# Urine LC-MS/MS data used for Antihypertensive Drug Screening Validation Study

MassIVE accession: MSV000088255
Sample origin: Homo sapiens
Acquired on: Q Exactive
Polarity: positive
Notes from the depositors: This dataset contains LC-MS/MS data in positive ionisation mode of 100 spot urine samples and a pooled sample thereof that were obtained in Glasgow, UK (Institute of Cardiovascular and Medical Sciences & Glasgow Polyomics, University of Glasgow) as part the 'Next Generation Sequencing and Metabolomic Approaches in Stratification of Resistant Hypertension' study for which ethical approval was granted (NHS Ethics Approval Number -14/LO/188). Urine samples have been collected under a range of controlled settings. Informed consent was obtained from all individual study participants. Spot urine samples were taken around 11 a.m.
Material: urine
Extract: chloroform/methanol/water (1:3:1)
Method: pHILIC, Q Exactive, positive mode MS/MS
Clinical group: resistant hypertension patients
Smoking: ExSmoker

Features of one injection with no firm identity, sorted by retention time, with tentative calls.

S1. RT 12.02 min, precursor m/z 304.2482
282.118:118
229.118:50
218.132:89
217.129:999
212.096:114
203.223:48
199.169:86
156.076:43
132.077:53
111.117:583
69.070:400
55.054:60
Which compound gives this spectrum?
By mass alone: 111.117 C8H15+, 69.070 C5H9+, 55.054 C4H7+. Formula: undetermined. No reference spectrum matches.

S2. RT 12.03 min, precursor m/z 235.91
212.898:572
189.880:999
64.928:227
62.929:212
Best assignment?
Likely inorganic or metal-containing ion.

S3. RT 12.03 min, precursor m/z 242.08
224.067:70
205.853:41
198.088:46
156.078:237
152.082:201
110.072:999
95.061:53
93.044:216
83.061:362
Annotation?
By mass alone: 152.082 C7H10N3O+, 110.072 C5H8N3+, 93.044 C5H5N2+, 83.061 C4H7N2+. Possible markers: 110.072 (histidine immonium). Formula: undetermined. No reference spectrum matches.

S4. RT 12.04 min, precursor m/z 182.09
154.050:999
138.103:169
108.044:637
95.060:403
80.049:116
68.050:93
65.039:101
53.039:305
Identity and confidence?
By mass alone: 68.050 C4H6N+, 53.039 C4H5+. Formula: undetermined. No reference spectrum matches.

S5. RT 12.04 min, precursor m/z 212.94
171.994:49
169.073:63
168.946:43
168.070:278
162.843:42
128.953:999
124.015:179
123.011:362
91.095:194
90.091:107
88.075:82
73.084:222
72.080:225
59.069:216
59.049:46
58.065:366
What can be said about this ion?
Formula: undetermined. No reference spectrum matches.

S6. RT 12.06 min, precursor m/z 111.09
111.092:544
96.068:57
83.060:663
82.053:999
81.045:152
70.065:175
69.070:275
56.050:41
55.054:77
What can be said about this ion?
By mass alone: 83.060 C4H7N2+, 81.045 C4H5N2+, 70.065 C4H8N+, 69.070 C5H9+, 55.054 C4H7+. Possible markers: 70.065 (proline immonium). Formula: undetermined. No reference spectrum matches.

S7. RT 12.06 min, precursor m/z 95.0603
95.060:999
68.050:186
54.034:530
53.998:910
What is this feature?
By mass alone: 68.050 C4H6N+. Formula: undetermined. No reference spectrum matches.

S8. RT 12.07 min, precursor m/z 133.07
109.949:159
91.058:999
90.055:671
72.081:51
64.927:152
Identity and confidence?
By mass alone: 90.055 C3H8NO2+. Formula: undetermined. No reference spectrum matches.

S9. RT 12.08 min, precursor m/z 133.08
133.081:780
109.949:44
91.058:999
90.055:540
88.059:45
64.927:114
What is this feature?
Ion formula C4H10N3O2+; adduct and structure open. What was isolated is the M+1 isotope of that ion.

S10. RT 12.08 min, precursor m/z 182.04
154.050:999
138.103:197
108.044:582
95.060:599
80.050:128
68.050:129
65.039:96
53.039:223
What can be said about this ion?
By mass alone: 80.050 C5H6N+, 68.050 C4H6N+, 65.039 C5H5+, 53.039 C4H5+. Formula: undetermined. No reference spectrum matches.

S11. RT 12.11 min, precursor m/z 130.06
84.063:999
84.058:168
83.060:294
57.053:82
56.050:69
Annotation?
By mass alone: 83.060 C4H7N2+, 56.050 C3H6N+. Formula: undetermined. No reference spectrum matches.

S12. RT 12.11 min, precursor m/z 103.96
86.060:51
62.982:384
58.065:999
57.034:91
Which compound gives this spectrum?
Formula: undetermined. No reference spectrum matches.

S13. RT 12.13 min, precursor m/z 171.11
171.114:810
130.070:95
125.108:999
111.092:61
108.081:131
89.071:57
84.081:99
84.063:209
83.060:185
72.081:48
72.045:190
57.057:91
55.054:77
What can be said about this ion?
By mass alone: 89.071 C3H9N2O+. Formula: undetermined. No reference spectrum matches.

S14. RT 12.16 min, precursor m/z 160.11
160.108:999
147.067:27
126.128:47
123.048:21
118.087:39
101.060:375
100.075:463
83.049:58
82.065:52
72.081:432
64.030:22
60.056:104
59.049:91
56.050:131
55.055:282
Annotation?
By mass alone: 101.060 C5H9O2+, 83.049 C5H7O+, 82.065 C5H8N+, 72.081 C4H10N+, 59.049 C3H7O+, 56.050 C3H6N+. Formula: undetermined. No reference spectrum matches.

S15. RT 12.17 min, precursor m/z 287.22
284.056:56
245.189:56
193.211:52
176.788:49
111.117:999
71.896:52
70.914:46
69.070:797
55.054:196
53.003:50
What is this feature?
By mass alone: 111.117 C8H15+, 69.070 C5H9+, 55.054 C4H7+. Formula: undetermined. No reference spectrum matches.

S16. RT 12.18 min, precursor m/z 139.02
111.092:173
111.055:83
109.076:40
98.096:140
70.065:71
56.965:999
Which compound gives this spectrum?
Formula: undetermined. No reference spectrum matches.

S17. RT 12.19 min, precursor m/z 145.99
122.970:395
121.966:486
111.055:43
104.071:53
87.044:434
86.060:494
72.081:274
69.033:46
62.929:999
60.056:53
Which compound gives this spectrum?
Likely inorganic or metal-containing ion.

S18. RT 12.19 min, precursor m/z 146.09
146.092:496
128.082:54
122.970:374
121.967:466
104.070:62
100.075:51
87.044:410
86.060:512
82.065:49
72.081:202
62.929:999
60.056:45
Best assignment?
By mass alone: 104.070 C4H10NO2+. Formula: undetermined. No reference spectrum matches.

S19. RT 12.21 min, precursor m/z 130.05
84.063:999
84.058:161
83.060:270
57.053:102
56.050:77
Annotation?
By mass alone: 56.050 C3H6N+. Formula: undetermined. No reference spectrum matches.

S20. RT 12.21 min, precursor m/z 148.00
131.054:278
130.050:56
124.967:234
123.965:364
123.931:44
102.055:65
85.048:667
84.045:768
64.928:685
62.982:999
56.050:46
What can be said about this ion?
Likely inorganic or metal-containing ion.

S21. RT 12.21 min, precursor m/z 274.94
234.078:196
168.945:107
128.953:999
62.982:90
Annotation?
Likely inorganic or metal-containing ion.

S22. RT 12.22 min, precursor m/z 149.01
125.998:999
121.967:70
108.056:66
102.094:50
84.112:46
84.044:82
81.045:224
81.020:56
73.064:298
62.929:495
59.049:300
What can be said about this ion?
By mass alone: 81.045 C4H5N2+. Formula: undetermined. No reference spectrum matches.

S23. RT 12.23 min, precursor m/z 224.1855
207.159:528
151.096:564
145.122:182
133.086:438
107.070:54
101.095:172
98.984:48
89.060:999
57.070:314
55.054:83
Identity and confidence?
By mass alone: 107.070 C4H11O3+. Formula: undetermined. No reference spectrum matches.

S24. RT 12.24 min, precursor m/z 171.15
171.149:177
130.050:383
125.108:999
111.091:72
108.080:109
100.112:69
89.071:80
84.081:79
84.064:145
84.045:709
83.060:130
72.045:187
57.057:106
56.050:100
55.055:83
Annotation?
By mass alone: 125.108 C7H13N2+, 89.071 C3H9N2O+, 84.081 C5H10N+, 84.045 C4H6NO+, 83.060 C4H7N2+, 72.045 C3H6NO+, 56.050 C3H6N+, 55.055 C4H7+. Possible markers: 84.045 (glutamate or glutamine fragment). Formula: undetermined. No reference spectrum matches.

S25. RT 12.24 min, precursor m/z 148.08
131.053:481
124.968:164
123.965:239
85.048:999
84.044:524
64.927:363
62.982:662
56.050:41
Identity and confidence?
Tentative composition C5H11N2O3+. What was isolated is the M+1 isotope of that ion.
